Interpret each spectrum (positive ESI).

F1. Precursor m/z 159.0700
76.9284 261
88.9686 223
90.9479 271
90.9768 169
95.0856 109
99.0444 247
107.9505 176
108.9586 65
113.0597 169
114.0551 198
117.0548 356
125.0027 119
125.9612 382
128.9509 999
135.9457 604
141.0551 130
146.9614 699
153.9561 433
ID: Likely inorganic or metal-containing ion. A better scan would help confirm this. RT 4.2 min.

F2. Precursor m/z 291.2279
109.1014 350 C8H13+
121.1013 57 C9H13+
137.0960 39
139.1118 201 C9H15O+
154.1226 228 C9H16NO+
155.1071 297 C9H15O2+
156.1389 251 C9H18NO+
157.1009 34
172.1335 905 C9H18NO2+
173.1177 761 C9H17O3+
174.1490 269 C9H20NO2+
199.1122 40
217.1216 34
229.1433 627
231.1029 36
245.1545 35
246.1704 999 C12H24NO4+
273.1487 42
ID: Ion C14H31N2O4+, likely [M+NH4]+ of C14H27NO4; structure open. RT 4.6 min.

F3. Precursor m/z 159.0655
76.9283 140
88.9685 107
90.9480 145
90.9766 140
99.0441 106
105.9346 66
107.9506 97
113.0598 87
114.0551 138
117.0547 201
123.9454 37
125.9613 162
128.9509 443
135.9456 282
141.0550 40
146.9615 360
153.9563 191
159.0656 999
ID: Composition C7H11O4+; not identified further. A better scan would help confirm this. Some main peaks are unassigned, so the spectrum may be mixed. RT 4.6 min.

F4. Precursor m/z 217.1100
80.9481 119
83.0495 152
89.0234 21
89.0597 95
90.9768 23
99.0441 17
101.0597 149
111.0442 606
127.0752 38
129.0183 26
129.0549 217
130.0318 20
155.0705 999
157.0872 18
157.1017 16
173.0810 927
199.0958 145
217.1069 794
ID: Low-mass fragments fit 83.0495 C5H7O+. No formula scored well. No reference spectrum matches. RT 4.6 min.

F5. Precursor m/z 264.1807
78.0537 52
84.9601 97
113.0601 999 C6H9O2+
139.0768 59
177.1282 71
222.9001 86
240.9103 312
ID: Tentative composition C12H26NO5+. RT 4.6 min.
Structure candidates for C12H22O5 [M+NH4]+, most likely first: 0.27 2-[2-(2-ethoxyethoxy)ethoxy]ethyl 2-methylprop-2-enoate, C=C(C)C(=O)OCCOCCOCCOCC; 0.73 not listed

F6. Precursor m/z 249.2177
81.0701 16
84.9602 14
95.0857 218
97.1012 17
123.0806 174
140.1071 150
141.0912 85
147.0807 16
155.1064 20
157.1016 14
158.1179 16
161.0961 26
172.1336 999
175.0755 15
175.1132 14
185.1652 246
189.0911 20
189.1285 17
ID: Ranked ion formulas (unconfirmed): C12H29N2O3+ 0.46. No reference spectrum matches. RT 4.8 min.

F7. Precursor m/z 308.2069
87.0443 130 C4H7O2+
113.0599 999 C6H9O2+
117.0911 34
133.0859 31
157.0503 372 C7H9O4+
175.0603 130
203.0028 29
215.0917 222
263.1500 112 C12H23O6+
290.7839 35
ID: Tentative composition C14H30NO6+. Another ion of the same compound would help confirm this. RT 5.0 min.

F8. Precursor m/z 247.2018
79.0544 10
83.0856 19
93.0699 11
97.1013 51 C7H13+
107.0857 57 C8H11+
124.0871 13
124.1121 17
125.0963 118 C8H13O+
135.0806 86 C9H11O+
142.1229 31
152.1072 40 C9H14NO+
153.0912 90
170.1178 999 C9H16NO2+
188.1284 13
202.1439 277 C10H20NO3+
203.1279 103
ID: Tentative composition C12H27N2O3+. RT 5.6 min.

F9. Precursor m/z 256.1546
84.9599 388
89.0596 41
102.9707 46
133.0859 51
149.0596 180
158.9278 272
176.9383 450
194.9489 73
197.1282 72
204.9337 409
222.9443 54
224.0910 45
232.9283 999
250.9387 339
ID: Likely inorganic or metal-containing ion. RT 5.7 min.

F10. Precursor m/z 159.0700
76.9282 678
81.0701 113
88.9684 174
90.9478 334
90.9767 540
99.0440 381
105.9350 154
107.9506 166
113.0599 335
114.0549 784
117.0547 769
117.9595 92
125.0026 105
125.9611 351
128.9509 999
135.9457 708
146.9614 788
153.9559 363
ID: Likely inorganic or metal-containing ion. A better scan would help confirm this. RT 5.7 min.

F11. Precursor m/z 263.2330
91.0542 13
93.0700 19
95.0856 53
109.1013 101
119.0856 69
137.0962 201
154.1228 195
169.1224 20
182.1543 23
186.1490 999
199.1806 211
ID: Ranked ion formulas (unconfirmed): C13H31N2O3+ 0.56. If right, neutral C13H30N2O3, [M+H]+. Assuming C13H31N2O3+: fragments: 199.1806 C11H23N2O+, 186.1490 C10H20NO2+, 137.0962 C9H13O+, 119.0856 C9H11+, 109.1013 C8H13+, 95.0856 C7H11+. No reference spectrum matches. RT 5.8 min.

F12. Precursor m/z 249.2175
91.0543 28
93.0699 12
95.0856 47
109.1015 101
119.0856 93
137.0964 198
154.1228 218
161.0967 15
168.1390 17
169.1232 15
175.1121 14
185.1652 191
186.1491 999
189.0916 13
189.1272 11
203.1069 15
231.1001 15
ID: Ranked ion formulas (unconfirmed): C12H29N2O3+ 0.72. Assuming C12H29N2O3+: peaks explained: 186.1491 C10H20NO2+, 185.1652 C10H21N2O+, 154.1228 C9H16NO+, 119.0856 C9H11+, 109.1015 C8H13+, 95.0856 C7H11+. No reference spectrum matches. RT 5.8 min.

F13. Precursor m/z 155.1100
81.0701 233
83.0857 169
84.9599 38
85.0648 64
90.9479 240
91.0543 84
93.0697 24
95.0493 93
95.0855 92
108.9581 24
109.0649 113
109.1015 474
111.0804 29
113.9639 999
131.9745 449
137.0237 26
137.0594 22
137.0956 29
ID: No formula scored well. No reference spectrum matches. RT 5.8 min.

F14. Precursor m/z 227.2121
81.0704 31
83.0857 43 C6H11+
84.9599 18
90.9767 61
93.0700 17
95.0856 35
100.1122 999 C6H14N+
107.0857 18
109.1014 11
121.1015 17
167.0705 18
209.1652 310
210.1855 596 C13H24NO+
227.2127 38 C13H27N2O+ (precursor)
ID: Ion C13H27N2O+, likely [M+H]+ of C13H26N2O; structure open. RT 6.0 min.

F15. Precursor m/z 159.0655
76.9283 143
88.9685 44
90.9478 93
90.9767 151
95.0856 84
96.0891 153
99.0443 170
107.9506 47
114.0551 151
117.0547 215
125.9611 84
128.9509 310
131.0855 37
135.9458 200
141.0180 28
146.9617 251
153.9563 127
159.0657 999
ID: Tentative composition C7H11O4+. A better scan would help confirm this. RT 6.2 min.

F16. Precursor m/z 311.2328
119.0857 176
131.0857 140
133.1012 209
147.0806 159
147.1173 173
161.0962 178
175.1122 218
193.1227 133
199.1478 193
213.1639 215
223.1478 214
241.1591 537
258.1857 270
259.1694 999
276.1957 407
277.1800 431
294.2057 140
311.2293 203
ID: Mass differences fit NH3 to 294.2057, H2O + NH3 to 276.1957. Ranked ion formulas (unconfirmed): C17H31N2O3+ 0.58. Assuming C17H31N2O3+: fragment formulas: 294.2057 C17H28NO3+, 276.1957 C17H26NO2+, 258.1857 C17H24NO+, 213.1639 C16H21+, 199.1478 C15H19+, 193.1227 C12H17O2+, 161.0962 C11H13O+, 147.1173 C11H15+, 147.0806 C10H11O+, 133.1012 C10H13+, 131.0857 C10H11+, 119.0857 C9H11+. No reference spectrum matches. RT 6.3 min.

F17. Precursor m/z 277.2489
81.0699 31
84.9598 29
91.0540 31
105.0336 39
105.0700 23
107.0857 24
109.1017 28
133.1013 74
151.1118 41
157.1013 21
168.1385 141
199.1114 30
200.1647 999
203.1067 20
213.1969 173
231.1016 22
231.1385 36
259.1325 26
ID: Ranked ion formulas (unconfirmed): C14H33N2O3+ 0.37. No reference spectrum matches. RT 6.7 min.

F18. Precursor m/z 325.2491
81.0702 229 C6H9+
93.0700 196 C7H9+
121.1013 246 C9H13+
133.1013 285 C10H13+
135.1170 255 C10H15+
145.1014 210 C11H13+
147.1171 323 C11H15+
161.0963 294 C11H13O+
171.1171 243 C13H15+
175.1121 296 C12H15O+
227.1799 223 C17H23+
237.1641 297
255.1747 619
272.2011 443 C18H26NO+
273.1852 999
290.2116 665 C18H28NO2+
291.1955 310
325.2486 315 C18H33N2O3+ (precursor)
ID: Ion C18H33N2O3+, likely [M+H]+ of C18H32N2O3; structure open. A better scan would help confirm this. RT 6.9 min.

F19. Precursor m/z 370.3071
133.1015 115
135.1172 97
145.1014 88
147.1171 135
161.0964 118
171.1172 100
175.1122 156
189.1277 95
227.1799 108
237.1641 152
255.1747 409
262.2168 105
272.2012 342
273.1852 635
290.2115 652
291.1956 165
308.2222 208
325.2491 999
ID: Mass differences fit C2H7N to 325.2491. Low-mass fragments fit 147.1171 C11H15+, 145.1014 C11H13+, 135.1172 C10H15+, 133.1015 C10H13+. No formula scored well. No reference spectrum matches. RT 6.9 min.

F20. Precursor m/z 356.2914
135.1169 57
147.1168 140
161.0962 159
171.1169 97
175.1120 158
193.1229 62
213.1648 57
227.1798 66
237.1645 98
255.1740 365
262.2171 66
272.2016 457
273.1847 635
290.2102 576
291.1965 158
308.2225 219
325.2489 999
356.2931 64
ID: Mass differences fit CH5N to 325.2489. Low-mass fragments fit 147.1168 C11H15+, 135.1169 C10H15+. No formula scored well. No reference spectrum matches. RT 6.9 min.

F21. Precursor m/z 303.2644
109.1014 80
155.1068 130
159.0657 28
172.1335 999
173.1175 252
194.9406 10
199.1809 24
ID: Ranked ion formulas (unconfirmed): C16H35N2O3+ 0.83. If right, neutral C16H34N2O3, [M+H]+. Assuming C16H35N2O3+: fragment formulas: 173.1175 C9H17O3+, 172.1335 C9H18NO2+, 155.1068 C9H15O2+, 109.1014 C8H13+. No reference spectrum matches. RT 7.1 min.

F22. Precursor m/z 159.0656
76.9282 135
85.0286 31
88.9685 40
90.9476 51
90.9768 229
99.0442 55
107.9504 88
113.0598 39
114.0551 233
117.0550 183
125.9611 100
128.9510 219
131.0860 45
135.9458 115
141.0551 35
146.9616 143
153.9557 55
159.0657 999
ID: Composition C7H11O4+; not identified further. A better scan would help confirm this. RT 7.3 min.

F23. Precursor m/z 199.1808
83.0858 102 C6H11+
93.0703 15
97.0081 16
99.0445 13
100.0758 750 C5H10NO+
106.9922 88
107.0856 25
111.0440 19
117.1024 59 C5H13N2O+
125.0028 152
135.0809 11
139.0761 18
153.0916 18
158.0035 69
167.0714 15
176.0138 51
181.0877 13
199.1808 999 C11H23N2O+ (precursor)
ID: Ion C11H23N2O+, likely [M+H]+ of C11H22N2O; structure open. RT 7.5 min.

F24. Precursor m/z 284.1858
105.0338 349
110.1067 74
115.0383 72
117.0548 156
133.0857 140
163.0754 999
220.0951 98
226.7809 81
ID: Tentative composition C15H26NO4+. RT 7.5 min.

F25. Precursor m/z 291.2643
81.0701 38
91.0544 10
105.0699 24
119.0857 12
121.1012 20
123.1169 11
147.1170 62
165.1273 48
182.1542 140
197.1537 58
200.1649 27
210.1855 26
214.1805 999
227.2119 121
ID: Ranked ion formulas (unconfirmed): C15H35N2O3+ 0.16. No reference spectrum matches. RT 7.7 min.

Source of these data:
Source given for the study: environmental samples
Mass spectrometer: Q Exactive
Study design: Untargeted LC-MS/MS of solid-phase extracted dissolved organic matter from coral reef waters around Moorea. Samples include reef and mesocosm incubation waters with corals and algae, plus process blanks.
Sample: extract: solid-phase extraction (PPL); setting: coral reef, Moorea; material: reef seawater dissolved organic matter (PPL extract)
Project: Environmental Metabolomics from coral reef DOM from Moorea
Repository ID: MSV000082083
